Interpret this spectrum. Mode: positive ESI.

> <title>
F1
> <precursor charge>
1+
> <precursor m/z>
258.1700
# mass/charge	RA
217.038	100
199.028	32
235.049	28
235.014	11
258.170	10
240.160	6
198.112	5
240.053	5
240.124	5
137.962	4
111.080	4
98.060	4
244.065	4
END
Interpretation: Ion formula C13H24NO4+; adduct and structure open. A better scan would help confirm this. Some main peaks are unassigned, so the spectrum may be mixed. RT = 1.8 min

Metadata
Study organism: Homo sapiens
MS platform: Q Exactive
Sample: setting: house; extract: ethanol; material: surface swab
Dataset: Homechem LCMS data
Tags: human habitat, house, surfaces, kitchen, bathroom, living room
